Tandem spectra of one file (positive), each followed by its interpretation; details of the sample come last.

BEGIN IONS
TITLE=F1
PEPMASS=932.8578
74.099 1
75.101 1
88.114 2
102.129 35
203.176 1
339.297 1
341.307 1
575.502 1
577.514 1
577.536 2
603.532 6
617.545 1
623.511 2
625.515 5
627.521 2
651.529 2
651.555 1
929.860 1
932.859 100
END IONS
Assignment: Composition C59H114NO6+; not identified further. A better scan would help confirm this. tR 10.4 min.

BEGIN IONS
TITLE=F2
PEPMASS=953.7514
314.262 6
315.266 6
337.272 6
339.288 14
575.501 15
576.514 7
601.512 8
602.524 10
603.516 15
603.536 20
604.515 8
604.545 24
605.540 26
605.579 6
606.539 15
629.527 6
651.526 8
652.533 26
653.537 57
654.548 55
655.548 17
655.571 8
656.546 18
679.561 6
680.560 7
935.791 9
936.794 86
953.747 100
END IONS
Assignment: Composition C61H102NaO6+; not identified further. This ion alone may not settle the call. tR 10.4 min.

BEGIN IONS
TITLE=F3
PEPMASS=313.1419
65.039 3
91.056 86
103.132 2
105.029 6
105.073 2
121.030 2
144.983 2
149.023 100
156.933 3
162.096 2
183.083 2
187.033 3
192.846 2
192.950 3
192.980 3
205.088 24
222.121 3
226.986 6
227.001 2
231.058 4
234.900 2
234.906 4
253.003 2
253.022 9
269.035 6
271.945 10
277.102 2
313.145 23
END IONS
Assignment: Composition C19H21O4+; not identified further. A better scan would help confirm this. tR 11.7 min.

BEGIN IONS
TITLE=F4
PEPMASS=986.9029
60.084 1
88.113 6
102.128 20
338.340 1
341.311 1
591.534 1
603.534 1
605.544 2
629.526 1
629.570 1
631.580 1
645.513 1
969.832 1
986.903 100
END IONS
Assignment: By mass alone: 102.128 C6H16N+, 88.113 C5H14N+. No confident formula. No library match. tR 10.8 min.

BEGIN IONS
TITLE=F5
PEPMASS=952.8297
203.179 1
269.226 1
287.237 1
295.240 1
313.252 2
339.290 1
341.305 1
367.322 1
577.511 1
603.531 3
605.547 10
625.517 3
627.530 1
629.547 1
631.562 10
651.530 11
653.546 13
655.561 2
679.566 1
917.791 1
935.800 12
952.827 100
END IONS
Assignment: Peaks explained: 679.566 C45H75O4+, 653.546 C43H73O4+, 625.517 C41H69O4+, 605.547 C39H73O4+, 603.531 C39H71O4+, 313.252 C22H33O+. Composition C61H110NO6+; not identified further. tR 10.7 min.

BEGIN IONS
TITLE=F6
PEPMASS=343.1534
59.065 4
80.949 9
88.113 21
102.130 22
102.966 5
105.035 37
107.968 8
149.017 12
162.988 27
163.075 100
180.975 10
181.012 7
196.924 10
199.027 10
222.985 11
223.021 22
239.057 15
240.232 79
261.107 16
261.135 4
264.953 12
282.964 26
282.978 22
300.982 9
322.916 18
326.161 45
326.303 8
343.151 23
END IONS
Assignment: Tentative composition C20H23O5+. tR 11.7 min.

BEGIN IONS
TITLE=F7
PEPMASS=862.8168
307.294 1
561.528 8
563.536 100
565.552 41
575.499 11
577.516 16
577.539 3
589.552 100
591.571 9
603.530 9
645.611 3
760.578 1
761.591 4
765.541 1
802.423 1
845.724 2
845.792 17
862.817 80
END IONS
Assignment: Losses from the precursor: NH3 to 845.792. Tentative composition C55H108NO5+. A better scan would help confirm this. tR 11.1 min.

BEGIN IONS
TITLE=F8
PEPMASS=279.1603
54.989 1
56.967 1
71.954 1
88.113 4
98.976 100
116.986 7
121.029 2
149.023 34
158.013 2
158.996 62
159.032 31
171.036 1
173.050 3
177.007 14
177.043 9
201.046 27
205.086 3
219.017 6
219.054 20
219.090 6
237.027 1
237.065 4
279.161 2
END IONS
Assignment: Reads as calcium adduct ion (CaC13H28O2Na+). tR 11.7 min.

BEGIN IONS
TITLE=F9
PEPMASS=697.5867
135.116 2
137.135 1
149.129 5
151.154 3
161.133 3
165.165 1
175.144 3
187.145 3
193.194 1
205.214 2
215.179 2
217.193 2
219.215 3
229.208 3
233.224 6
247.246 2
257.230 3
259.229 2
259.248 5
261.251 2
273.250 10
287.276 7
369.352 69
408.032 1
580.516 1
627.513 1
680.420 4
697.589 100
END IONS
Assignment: Likely the lipid CE 22:6 (C49H76O2, [M+H]+). A better scan would help confirm this. tR 10.6 min.

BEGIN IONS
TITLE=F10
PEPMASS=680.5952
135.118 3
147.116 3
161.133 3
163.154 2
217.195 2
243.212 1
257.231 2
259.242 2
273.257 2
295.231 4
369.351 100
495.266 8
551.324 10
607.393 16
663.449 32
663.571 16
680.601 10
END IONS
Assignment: Losses from the precursor: NH3 to 663.571. Fragments: 663.571 C45H75O3+, 369.351 C27H45+. Tentatively CCCc1oc(CCCCCCCCC(=O)OC2CCC3(C)C(=CCC4C3CCC3(C)C(C(C)CCCC(C)C)CCC43)C2)c(C)c1C or a related isomer (C45H74O3, [M+NH4]+). Class: Steroids and steroid derivatives. tR 10.1 min.

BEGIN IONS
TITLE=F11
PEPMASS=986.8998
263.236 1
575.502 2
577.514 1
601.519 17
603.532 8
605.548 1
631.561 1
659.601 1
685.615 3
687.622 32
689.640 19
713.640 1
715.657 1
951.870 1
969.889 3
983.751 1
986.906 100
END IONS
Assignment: Assigned ions: 969.889 C63H117O6+, 689.640 C45H85O4+, 685.615 C45H81O4+, 603.532 C39H71O4+, 601.519 C39H69O4+, 575.502 C37H67O4+. Composition C63H120NO6+; not identified further. Class: Glycerolipids. tR 11.4 min.

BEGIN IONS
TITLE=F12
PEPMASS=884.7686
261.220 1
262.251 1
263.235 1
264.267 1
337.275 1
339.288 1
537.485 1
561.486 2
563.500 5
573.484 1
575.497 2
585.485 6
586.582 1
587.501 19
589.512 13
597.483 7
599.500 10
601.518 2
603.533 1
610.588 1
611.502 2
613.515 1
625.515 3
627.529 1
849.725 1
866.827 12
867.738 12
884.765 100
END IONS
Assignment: Peaks explained: 611.502 C40H67O4+, 601.518 C39H69O4+, 599.500 C39H67O4+, 587.501 C38H67O4+, 585.485 C38H65O4+, 561.486 C36H65O4+. Composition C56H102NO6+; not identified further. tR 10.2 min.

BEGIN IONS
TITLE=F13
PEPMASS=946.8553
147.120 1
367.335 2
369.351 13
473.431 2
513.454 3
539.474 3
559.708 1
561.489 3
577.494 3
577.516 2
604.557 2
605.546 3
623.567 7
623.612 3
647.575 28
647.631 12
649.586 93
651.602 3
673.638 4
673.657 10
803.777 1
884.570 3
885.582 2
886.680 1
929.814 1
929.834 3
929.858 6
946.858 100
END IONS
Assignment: Tentative composition C63H112NO4+. tR 11.7 min.

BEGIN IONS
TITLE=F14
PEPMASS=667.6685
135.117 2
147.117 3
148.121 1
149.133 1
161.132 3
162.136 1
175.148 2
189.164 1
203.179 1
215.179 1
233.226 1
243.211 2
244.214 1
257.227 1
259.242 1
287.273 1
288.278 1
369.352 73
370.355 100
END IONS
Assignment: Formula candidates: C42H87N2O3+ (score 0.31, explains 78%). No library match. tR 10.8 min.

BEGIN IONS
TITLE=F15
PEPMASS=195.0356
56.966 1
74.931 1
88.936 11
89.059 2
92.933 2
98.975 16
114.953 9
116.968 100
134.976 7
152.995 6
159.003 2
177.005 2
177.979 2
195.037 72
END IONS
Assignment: Likely inorganic or metal-containing ion. tR 11.7 min.

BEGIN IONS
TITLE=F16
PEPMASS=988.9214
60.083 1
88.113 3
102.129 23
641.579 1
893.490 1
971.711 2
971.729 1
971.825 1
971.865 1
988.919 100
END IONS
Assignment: By mass alone: 102.129 C6H16N+, 88.113 C5H14N+. No confident formula. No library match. tR 10.9 min.

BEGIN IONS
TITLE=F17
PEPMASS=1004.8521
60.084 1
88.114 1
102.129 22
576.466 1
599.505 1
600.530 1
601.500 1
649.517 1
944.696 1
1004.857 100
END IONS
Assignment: Tentative composition C65H112NO6+. What was isolated is the M+2 isotope of that ion. tR 10.1 min.

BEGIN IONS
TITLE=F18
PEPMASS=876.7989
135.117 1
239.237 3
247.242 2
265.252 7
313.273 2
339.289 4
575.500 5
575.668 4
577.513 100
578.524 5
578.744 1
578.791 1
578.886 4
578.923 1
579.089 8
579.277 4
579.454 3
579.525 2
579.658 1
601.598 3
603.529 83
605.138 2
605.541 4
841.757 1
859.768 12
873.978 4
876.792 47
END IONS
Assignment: Composition C55H106NO6+; not identified further. A better scan would help confirm this. tR 10.6 min.

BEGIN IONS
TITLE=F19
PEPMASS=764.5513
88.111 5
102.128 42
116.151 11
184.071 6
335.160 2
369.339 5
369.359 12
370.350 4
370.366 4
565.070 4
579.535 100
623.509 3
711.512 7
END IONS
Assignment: By mass alone: 102.128 C6H16N+, 88.111 C5H14N+. No confident formula. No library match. tR 10.8 min.

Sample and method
Species: Homo sapiens
Sample metadata: material: plasma; clinical group: metabolic syndrome; time: visit 4
Study: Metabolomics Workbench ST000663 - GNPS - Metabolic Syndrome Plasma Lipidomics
